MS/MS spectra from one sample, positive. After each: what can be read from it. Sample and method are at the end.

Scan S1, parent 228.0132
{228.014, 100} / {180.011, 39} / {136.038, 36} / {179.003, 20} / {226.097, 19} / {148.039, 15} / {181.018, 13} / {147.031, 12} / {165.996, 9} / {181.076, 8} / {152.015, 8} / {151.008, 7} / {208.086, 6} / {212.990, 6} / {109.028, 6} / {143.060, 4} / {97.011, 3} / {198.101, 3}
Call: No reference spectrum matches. Tentative formulas, best first: C9H10NO2S2+ (69% of fragment height). Top candidate: [M+H]+ of C9H9NO2S2. Assuming C9H10NO2S2+: assigned ions: 180.011 C8H6NO2S+, 165.996 C7H4NO2S+, 152.015 C7H6NOS+, 148.039 C8H6NO2+, 136.038 C7H6NO2+, 109.028 C6H5O2+, 97.011 C5H5S+. Neutral losses: CH4S to 180.011. tR 399 s.

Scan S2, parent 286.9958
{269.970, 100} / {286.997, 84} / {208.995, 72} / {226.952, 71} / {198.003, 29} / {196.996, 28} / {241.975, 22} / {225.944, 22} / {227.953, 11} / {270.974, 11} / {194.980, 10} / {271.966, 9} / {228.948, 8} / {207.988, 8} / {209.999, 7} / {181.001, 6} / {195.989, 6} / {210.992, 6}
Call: Probably not a sample metabolite as such: iron adduct ion, FeC8H11N2O6+. tR 420 s.

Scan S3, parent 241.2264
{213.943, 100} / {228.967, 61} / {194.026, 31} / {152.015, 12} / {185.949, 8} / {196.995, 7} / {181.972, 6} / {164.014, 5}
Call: Ion formula probably C14H29N2O+. A better scan would help confirm this. Much of the strong signal is not assigned to this ion. tR 436 s.

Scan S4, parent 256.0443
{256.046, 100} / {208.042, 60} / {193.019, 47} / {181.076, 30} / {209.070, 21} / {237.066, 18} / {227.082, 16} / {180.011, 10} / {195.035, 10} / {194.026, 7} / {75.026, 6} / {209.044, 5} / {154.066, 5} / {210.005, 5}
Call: Probably not a sample metabolite as such: calcium adduct ion, CaC10H16O3S+. tR 451 s.

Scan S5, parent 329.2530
{329.254, 100} [C16H33N4O3+ (precursor)] / {283.061, 17} / {116.070, 15} [C5H10NO2+] / {158.092, 14} [C6H12N3O2+] / {175.118, 13} [C6H15N4O2+] / {70.065, 12} [C4H8N+] / {112.086, 9} [C5H10N3+] / {311.055, 8} / {169.065, 5} [C12H9O+] / {270.205, 5} [C15H28NO3+ (loss of CH5N3)] / {296.030, 5} / {197.059, 4}
Call: Likely formula C16H32N4O3 ([M+H]+, ion C16H33N4O3+). Likely class: Carboxylic acids and derivatives. tR 453 s.
Structure candidates for C16H32N4O3 [M+H]+, most likely first: CCCCCCCCCC(=O)OC(=O)C(N)CCCN=C(N)N 0.10; other 0.90

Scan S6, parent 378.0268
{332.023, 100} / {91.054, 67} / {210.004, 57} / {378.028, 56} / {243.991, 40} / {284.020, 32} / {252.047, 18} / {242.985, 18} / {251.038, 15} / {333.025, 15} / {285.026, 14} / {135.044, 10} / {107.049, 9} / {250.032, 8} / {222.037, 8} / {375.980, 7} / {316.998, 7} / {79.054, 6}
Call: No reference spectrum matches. Formula: undetermined. Neutral losses: CH2O2 to 332.023. Fragments with one fitting formula: 91.054 C7H7+, 79.054 C6H7+. tR 525 s.

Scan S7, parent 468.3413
{468.341, 100} [C25H46N3O5+ (precursor)] / {105.102, 73} [C4H13N2O+] / {88.075, 66} [C4H10NO+] / {157.096, 32} [C7H13N2O2+] / {70.065, 21} [C4H8N+] / {174.123, 14} [C7H16N3O2+] / {70.028, 9} [C3H4NO+] / {399.321, 6} [C22H43N2O4+ (loss of C3H3NO)] / {156.113, 5} [C7H14N3O+] / {89.079, 4}
Call: Ion formula probably C25H46N3O5+. tR 571 s.

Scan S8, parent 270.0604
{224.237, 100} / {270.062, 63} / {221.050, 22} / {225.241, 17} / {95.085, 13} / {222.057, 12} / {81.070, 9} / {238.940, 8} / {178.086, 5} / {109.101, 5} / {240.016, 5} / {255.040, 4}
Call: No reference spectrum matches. Formula: undetermined. Neutral losses: CH4S to 222.057. Fragments with one fitting formula: 81.070 C6H9+. tR 584 s.

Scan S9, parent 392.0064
{344.006, 100} [C16H10NO4S2+ (loss of CH4S)] / {361.962, 37} [C15H8NO4S3+ (loss of C2H6)] / {392.010, 35} [C17H14NO4S3+ (precursor)] / {345.008, 19} / {331.016, 16} [C16H13NOS3+•] / {346.040, 14} / {376.986, 10} [C16H11NO4S3+•] / {342.999, 9} / {346.002, 8} [C16H12NO2S3+ (loss of CH2O2)] / {362.965, 5} / {255.992, 5} [C10H10NOS3+] / {332.020, 5} / {313.041, 5}
Call: Ion formula probably C17H14NO4S3+. tR 617 s.

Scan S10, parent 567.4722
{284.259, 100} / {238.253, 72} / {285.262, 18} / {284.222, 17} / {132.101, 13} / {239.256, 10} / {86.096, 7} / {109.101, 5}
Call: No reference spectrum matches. Tentative formulas, best first: C33H63N2O5+ (81% of fragment height). Fragments with one fitting formula: 109.101 C8H13+, 86.096 C5H12N+. tR 626 s.

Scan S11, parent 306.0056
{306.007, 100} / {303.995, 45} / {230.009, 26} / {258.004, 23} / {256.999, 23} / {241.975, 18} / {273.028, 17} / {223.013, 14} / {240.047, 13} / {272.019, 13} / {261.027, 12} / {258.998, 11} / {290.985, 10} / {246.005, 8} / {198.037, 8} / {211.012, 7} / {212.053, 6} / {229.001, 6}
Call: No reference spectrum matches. Formula: undetermined. Neutral losses: H2S to 272.019, CH4S to 258.004. tR 660 s.

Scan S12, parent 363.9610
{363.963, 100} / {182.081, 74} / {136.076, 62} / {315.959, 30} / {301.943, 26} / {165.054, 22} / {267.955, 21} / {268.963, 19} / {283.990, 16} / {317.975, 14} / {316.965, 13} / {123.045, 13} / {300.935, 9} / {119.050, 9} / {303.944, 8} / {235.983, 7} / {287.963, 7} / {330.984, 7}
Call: Reads as inorganic or metal-containing ion. tR 673 s.

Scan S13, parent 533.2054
{533.207, 100} [C29H35NaO6P+ (precursor)] / {279.192, 13} [C15H28NaO3+] / {237.114, 4}
Call: Ion formula probably C29H35NaO6P+. This ion alone may not settle the call. tR 698 s.

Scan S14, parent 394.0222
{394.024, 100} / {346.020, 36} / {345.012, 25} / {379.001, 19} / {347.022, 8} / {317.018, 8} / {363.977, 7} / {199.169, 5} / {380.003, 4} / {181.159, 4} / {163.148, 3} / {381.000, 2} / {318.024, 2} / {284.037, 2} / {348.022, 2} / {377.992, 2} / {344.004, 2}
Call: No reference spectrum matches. Tentative formulas, best first: C16H12NO9S+ (74% of fragment height). Neutral losses: CH4S to 346.020. Fragments with one fitting formula: 163.148 C12H19+. tR 699 s.

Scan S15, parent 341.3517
{341.353, 100} [C21H45N2O+ (precursor)] / {86.096, 61} [C5H12N+] / {95.085, 4} [C7H11+]
Call: Ion formula C21H45N2O+; adduct and structure open. tR 721 s.

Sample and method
Organism: Burkholderia
Mass spectrometer: impact
Sample: medium: LB
Data set: Burkholderia trimethoprim LB
